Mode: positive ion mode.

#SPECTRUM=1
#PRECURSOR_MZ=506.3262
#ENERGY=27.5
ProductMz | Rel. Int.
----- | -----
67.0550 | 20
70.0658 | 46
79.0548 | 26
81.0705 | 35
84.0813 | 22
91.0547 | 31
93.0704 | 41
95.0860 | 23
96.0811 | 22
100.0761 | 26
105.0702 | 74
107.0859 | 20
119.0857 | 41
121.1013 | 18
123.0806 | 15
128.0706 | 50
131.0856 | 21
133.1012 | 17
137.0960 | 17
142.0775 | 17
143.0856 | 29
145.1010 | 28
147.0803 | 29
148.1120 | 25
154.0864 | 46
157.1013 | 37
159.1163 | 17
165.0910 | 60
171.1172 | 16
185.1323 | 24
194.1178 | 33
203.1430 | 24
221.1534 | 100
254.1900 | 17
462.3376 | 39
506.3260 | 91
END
Losses from the precursor: CO2 to 462.3376. Small ions: 171.1172 C13H15+, 157.1013 C12H13+, 154.0864 C8H12NO2+, 148.1120 C10H14N+, 147.0803 C10H11O+, 145.1010 C11H13+, 143.0856 C11H11+, 137.0960 C9H13O+, 133.1012 C10H13+, 131.0856 C10H11+, 128.0706 C6H10NO2+, 123.0806 C8H11O+, 121.1013 C9H13+, 119.0857 C9H11+, 107.0859 C8H11+, 105.0702 C8H9+, 100.0761 C5H10NO+, 96.0811 C6H10N+, 95.0860 C7H11+, 93.0704 C7H9+, 91.0547 C7H7+, 84.0813 C5H10N+, 81.0705 C6H9+, 79.0548 C6H7+.

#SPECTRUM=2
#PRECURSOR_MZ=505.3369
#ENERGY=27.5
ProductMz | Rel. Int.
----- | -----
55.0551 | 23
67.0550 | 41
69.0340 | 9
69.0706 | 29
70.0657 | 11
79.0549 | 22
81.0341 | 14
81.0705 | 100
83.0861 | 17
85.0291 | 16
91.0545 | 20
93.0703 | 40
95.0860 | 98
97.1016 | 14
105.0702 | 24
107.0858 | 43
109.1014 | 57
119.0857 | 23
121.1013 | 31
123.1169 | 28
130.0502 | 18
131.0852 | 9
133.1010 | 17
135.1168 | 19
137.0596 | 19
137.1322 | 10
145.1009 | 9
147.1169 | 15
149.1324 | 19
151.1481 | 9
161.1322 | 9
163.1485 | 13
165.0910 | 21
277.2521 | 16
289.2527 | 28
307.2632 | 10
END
Small ions: 163.1485 C12H19+, 151.1481 C11H19+, 149.1324 C11H17+, 147.1169 C11H15+, 135.1168 C10H15+, 133.1010 C10H13+, 130.0502 C5H8NO3+, 123.1169 C9H15+, 121.1013 C9H13+, 119.0857 C9H11+, 109.1014 C8H13+, 107.0858 C8H11+, 105.0702 C8H9+, 97.1016 C7H13+, 95.0860 C7H11+, 93.0703 C7H9+, 91.0545 C7H7+, 83.0861 C6H11+, 81.0705 C6H9+, 81.0341 C5H5O+, 70.0657 C4H8N+, 69.0340 C4H5O+.

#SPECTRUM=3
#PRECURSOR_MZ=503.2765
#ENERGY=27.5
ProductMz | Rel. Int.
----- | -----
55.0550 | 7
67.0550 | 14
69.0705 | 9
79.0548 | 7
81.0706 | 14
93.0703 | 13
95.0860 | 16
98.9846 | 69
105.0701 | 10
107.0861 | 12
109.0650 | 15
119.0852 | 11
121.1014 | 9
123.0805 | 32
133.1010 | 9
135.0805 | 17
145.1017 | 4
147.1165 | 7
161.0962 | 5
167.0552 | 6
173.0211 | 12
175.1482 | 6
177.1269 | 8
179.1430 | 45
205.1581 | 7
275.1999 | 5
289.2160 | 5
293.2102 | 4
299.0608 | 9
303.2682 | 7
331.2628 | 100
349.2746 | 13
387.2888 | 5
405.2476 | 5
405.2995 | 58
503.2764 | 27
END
Best ion formula, uncertain: C25H44O8P+. Estimated probability 0.56.
Assigned peaks: 55.0550 C4H7+; 67.0550 C5H7+; 69.0705 C5H9+; 79.0548 C6H7+; 81.0706 C6H9+; 93.0703 C7H9+; 95.0860 C7H11+; 98.9846 H4O4P+; 105.0701 C8H9+; 107.0861 C8H11+; 109.0650 C7H9O+; 119.0852 C9H11+; 121.1014 C9H13+; 123.0805 C8H11O+; 133.1010 C10H13+; 135.0805 C9H11O+; 145.1017 C11H13+; 147.1165 C11H15+; 161.0962 C11H13O+; 173.0211 C3H10O6P+; 175.1482 C13H19+; 177.1269 C12H17O+; 179.1430 C12H19O+; 205.1581 C14H21O+; 289.2160 C19H29O2+; 303.2682 C21H35O+; 331.2628 C22H35O2+; 349.2746 C22H37O3+; 503.2764 C25H44O8P+ (precursor)

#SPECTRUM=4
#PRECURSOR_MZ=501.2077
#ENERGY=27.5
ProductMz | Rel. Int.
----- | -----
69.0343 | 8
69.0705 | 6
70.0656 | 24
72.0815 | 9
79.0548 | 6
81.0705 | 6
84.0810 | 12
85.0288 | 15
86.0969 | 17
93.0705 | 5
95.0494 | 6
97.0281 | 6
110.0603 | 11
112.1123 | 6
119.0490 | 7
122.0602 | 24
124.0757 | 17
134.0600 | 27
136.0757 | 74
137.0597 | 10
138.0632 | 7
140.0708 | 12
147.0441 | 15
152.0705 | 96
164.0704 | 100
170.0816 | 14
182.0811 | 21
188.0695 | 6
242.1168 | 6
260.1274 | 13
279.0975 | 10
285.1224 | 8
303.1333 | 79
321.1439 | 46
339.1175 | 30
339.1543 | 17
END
Small ions: 170.0816 C8H12NO3+, 152.0705 C8H10NO2+, 140.0708 C7H10NO2+, 136.0757 C8H10NO+, 134.0600 C8H8NO+, 124.0757 C7H10NO+, 122.0602 C7H8NO+, 119.0490 C8H7O+, 112.1123 C7H14N+, 110.0603 C6H8NO+, 95.0494 C6H7O+, 93.0705 C7H9+, 86.0969 C5H12N+, 85.0288 C4H5O2+, 84.0810 C5H10N+, 81.0705 C6H9+, 79.0548 C6H7+, 70.0656 C4H8N+, 69.0705 C5H9+.

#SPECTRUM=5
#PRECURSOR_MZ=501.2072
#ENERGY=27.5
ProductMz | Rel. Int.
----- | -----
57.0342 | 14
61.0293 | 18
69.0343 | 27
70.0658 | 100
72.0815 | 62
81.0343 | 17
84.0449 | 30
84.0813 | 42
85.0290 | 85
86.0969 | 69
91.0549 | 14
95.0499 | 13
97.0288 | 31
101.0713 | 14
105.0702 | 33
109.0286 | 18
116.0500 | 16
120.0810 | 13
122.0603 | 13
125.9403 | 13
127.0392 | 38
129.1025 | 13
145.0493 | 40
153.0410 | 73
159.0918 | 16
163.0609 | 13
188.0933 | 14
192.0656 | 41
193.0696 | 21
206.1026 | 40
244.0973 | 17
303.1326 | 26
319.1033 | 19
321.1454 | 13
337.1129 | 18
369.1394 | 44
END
Losses from the precursor: C6H12O6 to 321.1454. Small ions: 159.0918 C10H11N2+, 129.1025 C6H13N2O+, 127.0392 C6H7O3+, 122.0603 C7H8NO+, 120.0810 C8H10N+, 116.0500 C8H6N+, 109.0286 C6H5O2+, 105.0702 C8H9+, 101.0713 C4H9N2O+, 97.0288 C5H5O2+, 86.0969 C5H12N+, 85.0290 C4H5O2+, 84.0813 C5H10N+, 84.0449 C4H6NO+.

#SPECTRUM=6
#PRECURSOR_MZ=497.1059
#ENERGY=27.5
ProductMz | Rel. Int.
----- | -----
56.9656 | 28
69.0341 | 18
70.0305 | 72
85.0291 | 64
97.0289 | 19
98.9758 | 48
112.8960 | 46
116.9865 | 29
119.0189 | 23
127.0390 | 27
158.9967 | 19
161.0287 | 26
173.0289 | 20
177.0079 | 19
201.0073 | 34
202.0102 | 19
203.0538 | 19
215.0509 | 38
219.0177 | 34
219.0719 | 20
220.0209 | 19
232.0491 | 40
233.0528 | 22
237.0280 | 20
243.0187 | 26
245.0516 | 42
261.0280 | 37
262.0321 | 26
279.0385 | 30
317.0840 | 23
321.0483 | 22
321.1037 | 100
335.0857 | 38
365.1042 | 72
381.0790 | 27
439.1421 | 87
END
Small ions: 127.0390 C6H7O3+, 97.0289 C5H5O2+, 85.0291 C4H5O2+.

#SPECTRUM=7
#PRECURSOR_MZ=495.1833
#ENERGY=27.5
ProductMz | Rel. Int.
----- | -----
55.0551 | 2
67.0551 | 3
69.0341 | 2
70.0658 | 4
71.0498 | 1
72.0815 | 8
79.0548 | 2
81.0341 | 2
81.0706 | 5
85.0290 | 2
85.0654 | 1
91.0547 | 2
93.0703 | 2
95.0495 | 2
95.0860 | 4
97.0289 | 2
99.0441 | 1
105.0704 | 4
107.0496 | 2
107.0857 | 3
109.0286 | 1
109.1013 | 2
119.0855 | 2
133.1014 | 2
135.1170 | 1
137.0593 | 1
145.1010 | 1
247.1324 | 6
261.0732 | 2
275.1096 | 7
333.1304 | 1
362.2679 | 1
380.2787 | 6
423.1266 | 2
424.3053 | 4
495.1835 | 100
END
Losses from the precursor: C6H10O5 to 333.1304. Small ions: 135.1170 C10H15+, 133.1014 C10H13+, 119.0855 C9H11+, 109.1013 C8H13+, 109.0286 C6H5O2+, 107.0857 C8H11+, 107.0496 C7H7O+, 105.0704 C8H9+, 99.0441 C5H7O2+, 97.0289 C5H5O2+, 95.0860 C7H11+, 95.0495 C6H7O+, 93.0703 C7H9+, 91.0547 C7H7+, 85.0654 C5H9O+, 85.0290 C4H5O2+, 81.0341 C5H5O+, 79.0548 C6H7+.

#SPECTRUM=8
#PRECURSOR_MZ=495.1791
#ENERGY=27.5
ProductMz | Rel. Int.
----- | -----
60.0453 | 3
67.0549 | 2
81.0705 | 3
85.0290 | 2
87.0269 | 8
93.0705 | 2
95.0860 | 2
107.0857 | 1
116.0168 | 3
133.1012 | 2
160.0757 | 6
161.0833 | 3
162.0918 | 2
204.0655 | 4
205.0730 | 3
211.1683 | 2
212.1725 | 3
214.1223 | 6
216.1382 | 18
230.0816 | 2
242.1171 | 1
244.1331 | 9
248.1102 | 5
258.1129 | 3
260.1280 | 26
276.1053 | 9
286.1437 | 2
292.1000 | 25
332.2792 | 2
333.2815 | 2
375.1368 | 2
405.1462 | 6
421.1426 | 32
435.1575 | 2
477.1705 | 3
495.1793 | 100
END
Candidate ion formulas, none certain: C23H31N2O8S+, score 0.51. The first would be C23H30N2O8S as [M+H]+. Under C23H31N2O8S+: fragment formulas: 477.1705 C23H29N2O7S+, 421.1426 C20H25N2O6S+, 292.1000 C15H18NO3S+, 286.1437 C17H20NO3+, 276.1053 C15H18NO2S+, 260.1280 C15H18NO3+, 258.1129 C15H16NO3+, 248.1102 C14H18NOS+, 244.1331 C15H18NO2+, 242.1171 C15H16NO2+, 230.0816 C13H12NO3+, 216.1382 C14H18NO+, 214.1223 C14H16NO+, 204.0655 C11H10NO3+, 162.0918 C10H12NO+, 160.0757 C10H10NO+, 133.1012 C10H13+, 116.0168 C4H6NOS+, 107.0857 C8H11+, 95.0860 C7H11+, 93.0705 C7H9+, 87.0269 C4H7S+, 85.0290 C4H5O2+, 81.0705 C6H9+, 67.0549 C5H7+, 60.0453 C2H6NO+. Losses from the precursor: C8H13NO5 to 292.1000.

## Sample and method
Species named by the depositors: Passiflora edulis
Acquired on: Q Exactive
Title: Reference metabolome of Passiflora edulis, several tissues, redundant spectra removed
